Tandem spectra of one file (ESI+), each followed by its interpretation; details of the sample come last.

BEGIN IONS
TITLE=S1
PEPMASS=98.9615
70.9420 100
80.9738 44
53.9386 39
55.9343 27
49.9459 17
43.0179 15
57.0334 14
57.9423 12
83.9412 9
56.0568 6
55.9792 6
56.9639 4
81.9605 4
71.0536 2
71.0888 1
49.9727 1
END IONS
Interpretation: Likely inorganic or metal-containing ion.

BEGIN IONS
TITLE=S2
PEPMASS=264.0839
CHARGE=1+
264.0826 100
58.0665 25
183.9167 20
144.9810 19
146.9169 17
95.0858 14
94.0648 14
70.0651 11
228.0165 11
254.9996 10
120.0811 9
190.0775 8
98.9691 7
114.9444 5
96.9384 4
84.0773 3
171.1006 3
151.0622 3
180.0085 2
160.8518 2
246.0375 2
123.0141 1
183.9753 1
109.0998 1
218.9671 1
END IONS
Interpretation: Low-mass fragments fit 120.0811 C8H10N+, 95.0858 C7H11+, 94.0648 C6H8N+, 70.0651 C4H8N+. Possible markers: 120.0811 (phenylalanine immonium), 70.0651 (proline immonium).

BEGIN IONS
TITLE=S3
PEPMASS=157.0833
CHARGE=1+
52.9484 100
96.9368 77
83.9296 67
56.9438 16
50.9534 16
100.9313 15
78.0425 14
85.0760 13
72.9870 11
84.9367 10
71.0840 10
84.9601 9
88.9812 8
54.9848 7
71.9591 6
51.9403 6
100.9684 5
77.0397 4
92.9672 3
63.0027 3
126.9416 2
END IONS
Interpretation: Likely inorganic or metal-containing ion.

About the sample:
Species: Homo sapiens
Acquired on: 6545 Q-TOF LC/MS
Project: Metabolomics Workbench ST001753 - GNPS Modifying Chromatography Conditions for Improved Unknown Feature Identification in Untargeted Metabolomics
Tags: GNPS
